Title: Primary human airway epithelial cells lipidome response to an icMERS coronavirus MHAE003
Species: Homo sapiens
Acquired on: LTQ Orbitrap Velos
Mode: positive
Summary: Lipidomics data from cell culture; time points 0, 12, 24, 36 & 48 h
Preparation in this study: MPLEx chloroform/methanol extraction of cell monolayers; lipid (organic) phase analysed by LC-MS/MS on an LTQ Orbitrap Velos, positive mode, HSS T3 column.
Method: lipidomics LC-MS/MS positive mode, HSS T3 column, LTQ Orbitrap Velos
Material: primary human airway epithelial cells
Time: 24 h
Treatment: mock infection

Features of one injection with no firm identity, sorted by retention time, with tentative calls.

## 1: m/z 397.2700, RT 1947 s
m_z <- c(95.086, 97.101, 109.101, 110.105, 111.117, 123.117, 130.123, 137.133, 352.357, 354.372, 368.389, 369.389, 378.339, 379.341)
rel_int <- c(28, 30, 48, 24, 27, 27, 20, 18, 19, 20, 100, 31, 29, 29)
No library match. No confident formula. Small ions: 137.133 C10H17+, 123.117 C9H15+, 111.117 C8H15+, 109.101 C8H13+, 97.101 C7H13+, 95.086 C7H11+.

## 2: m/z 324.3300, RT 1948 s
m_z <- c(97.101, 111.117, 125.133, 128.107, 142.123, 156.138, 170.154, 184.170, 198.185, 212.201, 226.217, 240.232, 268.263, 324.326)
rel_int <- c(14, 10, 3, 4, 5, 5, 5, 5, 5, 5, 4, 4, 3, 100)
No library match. No confident formula. Small ions: 111.117 C8H15+, 97.101 C7H13+.

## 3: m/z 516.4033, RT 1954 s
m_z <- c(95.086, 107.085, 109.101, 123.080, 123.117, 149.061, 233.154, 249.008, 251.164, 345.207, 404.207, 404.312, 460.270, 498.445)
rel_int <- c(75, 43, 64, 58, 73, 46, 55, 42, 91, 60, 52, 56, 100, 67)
Tentative composition C32H54NO4+.

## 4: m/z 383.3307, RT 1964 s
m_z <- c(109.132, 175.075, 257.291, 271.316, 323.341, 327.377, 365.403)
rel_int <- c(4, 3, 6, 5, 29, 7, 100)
Tentative composition C27H43O+. This scan alone may not settle the call. Much of the strong signal is not assigned to this ion.

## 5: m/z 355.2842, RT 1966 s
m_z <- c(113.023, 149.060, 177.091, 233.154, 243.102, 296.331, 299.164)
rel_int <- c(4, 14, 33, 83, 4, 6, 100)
Tentative composition C21H39O4+. This scan alone may not settle the call.

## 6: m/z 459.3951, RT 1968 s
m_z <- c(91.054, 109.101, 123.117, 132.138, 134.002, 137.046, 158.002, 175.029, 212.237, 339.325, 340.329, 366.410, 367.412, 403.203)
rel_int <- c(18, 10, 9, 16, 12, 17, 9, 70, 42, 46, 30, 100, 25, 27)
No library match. No confident formula. Small ions: 132.138 C7H18NO+, 123.117 C9H15+, 109.101 C8H13+, 91.054 C7H7+. Commonly read as 91.054 (benzyl or tropylium), though other structures fit.

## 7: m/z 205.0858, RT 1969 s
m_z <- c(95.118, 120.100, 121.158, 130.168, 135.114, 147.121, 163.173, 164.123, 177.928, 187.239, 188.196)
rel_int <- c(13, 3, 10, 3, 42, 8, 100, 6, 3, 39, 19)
Composition C12H13O3+; not identified further. This scan alone may not settle the call. Much of the strong signal is not assigned to this ion.

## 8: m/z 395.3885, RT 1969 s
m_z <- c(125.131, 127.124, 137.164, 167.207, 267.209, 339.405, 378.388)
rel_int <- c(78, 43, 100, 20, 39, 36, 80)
Tentative composition C26H51O2+. Much of the strong signal is not assigned to this ion.

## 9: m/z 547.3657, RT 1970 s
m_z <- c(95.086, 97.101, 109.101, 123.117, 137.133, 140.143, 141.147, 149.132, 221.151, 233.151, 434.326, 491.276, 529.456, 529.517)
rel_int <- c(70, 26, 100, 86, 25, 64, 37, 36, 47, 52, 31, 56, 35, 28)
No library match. No confident formula. Small ions: 149.132 C11H17+, 140.143 C9H18N+, 137.133 C10H17+, 123.117 C9H15+, 109.101 C8H13+, 97.101 C7H13+, 95.086 C7H11+.

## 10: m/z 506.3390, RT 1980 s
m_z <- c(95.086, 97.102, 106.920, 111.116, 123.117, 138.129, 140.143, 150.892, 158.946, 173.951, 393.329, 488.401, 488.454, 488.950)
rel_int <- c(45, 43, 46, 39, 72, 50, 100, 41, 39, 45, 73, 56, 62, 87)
Tentative composition C29H49NO4P+. Another ion of the same compound would help confirm this.

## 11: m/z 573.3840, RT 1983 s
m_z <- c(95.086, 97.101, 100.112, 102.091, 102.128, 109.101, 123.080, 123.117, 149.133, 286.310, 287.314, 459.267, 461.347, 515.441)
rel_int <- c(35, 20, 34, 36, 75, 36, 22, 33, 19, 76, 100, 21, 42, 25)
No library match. No confident formula. Small ions: 149.133 C11H17+, 123.117 C9H15+, 109.101 C8H13+, 102.128 C6H16N+, 100.112 C6H14N+, 97.101 C7H13+, 95.086 C7H11+.

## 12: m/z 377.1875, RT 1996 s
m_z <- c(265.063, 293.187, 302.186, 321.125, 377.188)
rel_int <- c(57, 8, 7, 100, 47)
Tentative composition C21H30O4P+.
Possible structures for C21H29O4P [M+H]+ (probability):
  bis(4-tert-butylphenyl) methyl phosphate, COP(=O)(Oc1ccc(C(C)(C)C)cc1)Oc1ccc(C(C)(C)C)cc1 0.10
  bis(2-tert-butylphenyl) methyl phosphate, COP(=O)(Oc1ccccc1C(C)(C)C)Oc1ccccc1C(C)(C)C 0.04
  not listed 0.86
Fragment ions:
  377.188 C21H30O4P+ (precursor)
  321.125 C17H22O4P+ loss of C4H8
  265.063 C13H14O4P+

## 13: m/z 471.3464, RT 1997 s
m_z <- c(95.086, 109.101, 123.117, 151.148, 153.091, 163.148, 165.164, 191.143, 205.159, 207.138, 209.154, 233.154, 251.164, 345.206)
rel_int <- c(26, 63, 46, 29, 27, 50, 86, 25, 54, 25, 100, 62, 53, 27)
Ion C30H47O4+, likely [M+H]+ of C30H46O4; structure open.
Fragment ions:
  345.206 C21H29O4+
  251.164 C15H23O3+
  233.154 C15H21O2+
  209.154 C13H21O2+
  207.138 C13H19O2+
  205.159 C14H21O+
  191.143 C13H19O+
  165.164 C12H21+
  163.148 C12H19+
  153.091 C9H13O2+
  151.148 C11H19+
  123.117 C9H15+
  109.101 C8H13+
  95.086 C7H11+

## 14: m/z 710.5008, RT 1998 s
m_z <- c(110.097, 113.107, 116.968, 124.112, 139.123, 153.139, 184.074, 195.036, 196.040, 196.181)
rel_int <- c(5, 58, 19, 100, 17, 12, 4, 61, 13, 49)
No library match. No confident formula. Small ions: 153.139 C9H17N2+, 139.123 C8H15N2+, 124.112 C8H14N+, 113.107 C6H13N2+, 110.097 C7H12N+.

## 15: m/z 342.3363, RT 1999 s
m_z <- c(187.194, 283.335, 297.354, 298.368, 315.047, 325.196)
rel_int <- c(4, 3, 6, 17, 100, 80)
Tentative composition C21H44NO2+. Much of the strong signal is not assigned to this ion.

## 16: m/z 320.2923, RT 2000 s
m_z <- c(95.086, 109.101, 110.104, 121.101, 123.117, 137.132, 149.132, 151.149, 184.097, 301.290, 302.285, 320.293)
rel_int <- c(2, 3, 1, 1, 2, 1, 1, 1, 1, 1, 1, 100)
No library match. Candidate ion formulas, none certain: C21H38NO+ (76% of fragment height). If right, neutral C21H37NO, [M+H]+. Under C21H38NO+: main product ions: 302.285 C21H36N+, 151.149 C11H19+, 149.132 C11H17+, 137.132 C10H17+, 123.117 C9H15+, 121.101 C9H13+, 109.101 C8H13+, 95.086 C7H11+.

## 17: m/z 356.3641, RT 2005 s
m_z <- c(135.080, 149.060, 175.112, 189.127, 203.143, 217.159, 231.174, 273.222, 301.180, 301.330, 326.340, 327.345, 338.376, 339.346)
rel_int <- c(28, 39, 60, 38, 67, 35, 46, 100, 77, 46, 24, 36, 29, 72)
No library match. No confident formula.

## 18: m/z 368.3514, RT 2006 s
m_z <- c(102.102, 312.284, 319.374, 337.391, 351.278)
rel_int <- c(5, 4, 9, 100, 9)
Tentative composition C23H46NO2+. Much of the strong signal is not assigned to this ion.

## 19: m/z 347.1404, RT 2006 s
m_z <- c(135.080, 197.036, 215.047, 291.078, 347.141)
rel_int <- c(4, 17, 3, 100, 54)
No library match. Candidate ion formulas, none certain: C20H24ClO3+ (90% of fragment height). Mass differences fit C4H8 to 291.078.

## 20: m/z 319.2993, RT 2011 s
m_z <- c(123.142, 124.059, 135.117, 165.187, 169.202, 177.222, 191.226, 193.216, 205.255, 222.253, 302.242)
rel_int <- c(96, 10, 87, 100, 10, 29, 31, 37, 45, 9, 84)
Composition C22H39O+; not identified further. This scan alone may not settle the call. Much of the strong signal is not assigned to this ion.

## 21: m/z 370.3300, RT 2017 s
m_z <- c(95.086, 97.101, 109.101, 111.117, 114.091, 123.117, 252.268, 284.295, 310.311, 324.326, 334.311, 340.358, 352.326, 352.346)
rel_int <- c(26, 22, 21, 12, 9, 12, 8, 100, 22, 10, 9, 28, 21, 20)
Ion C22H44NO3+, likely [M+H]+ of C22H43NO3; structure open.
Fragment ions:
  334.311 C22H40NO+ loss of 2 H2O
  324.326 C21H42NO+ loss of CH2O2
  310.311 C20H40NO+ loss of C2H4O2
  284.295 C18H38NO+ loss of C4H6O2
  252.268 C17H34N+
  123.117 C9H15+
  114.091 C6H12NO+
  111.117 C8H15+
  109.101 C8H13+
  97.101 C7H13+
  95.086 C7H11+

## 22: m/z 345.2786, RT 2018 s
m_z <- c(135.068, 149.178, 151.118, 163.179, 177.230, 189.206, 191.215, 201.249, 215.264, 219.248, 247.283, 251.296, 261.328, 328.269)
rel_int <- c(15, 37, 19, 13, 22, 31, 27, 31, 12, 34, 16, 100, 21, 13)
Composition C23H37O2+; not identified further. This scan alone may not settle the call. Much of the strong signal is not assigned to this ion.

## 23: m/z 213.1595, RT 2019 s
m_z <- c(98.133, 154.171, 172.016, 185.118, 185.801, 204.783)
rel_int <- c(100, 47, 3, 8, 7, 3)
Composition C11H21N2O2+; not identified further. This scan alone may not settle the call. Much of the strong signal is not assigned to this ion.

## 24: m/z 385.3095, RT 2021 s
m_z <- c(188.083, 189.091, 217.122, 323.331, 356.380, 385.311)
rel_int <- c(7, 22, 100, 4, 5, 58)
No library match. Candidate ion formulas, none certain: C26H41O2+ (71% of fragment height). Under C26H41O2+: fragments: 217.122 C14H17O2+, 189.091 C12H13O2+.

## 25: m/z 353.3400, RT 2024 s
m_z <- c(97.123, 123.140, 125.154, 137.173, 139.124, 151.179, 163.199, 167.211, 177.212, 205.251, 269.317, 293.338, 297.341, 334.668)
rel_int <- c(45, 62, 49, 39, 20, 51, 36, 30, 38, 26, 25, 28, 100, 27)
Composition C23H45O2+; not identified further. This scan alone may not settle the call. Much of the strong signal is not assigned to this ion.

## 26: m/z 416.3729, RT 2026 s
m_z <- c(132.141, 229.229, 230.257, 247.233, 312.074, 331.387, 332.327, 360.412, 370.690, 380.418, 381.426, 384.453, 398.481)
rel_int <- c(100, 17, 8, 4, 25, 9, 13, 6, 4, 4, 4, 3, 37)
Composition C24H50NO4+; not identified further. This scan alone may not settle the call. Much of the strong signal is not assigned to this ion.

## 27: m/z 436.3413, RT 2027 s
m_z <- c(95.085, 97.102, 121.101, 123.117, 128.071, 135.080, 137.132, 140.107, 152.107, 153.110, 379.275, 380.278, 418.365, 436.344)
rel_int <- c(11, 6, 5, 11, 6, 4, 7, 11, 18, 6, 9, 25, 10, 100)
Tentative composition C26H46NO4+.
Fragment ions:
  436.344 C26H46NO4+ (precursor)
  380.278 C22H38NO4+ loss of C4H8
  379.275 C22H37NO4+•
  152.107 C9H14NO+
  140.107 C8H14NO+
  137.132 C10H17+
  135.080 C9H11O+
  128.071 C6H10NO2+
  123.117 C9H15+
  121.101 C9H13+
  97.102 C7H13+
  95.085 C7H11+

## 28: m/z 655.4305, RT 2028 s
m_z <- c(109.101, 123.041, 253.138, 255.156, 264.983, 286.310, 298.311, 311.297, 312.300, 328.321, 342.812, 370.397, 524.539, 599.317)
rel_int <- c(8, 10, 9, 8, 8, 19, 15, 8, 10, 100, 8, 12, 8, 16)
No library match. No confident formula. Small ions: 109.101 C8H13+.

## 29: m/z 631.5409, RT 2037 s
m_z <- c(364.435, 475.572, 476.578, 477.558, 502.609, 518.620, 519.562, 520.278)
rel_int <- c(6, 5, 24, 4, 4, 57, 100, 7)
Reads as inorganic or metal-containing ion. This scan alone may not settle the call.
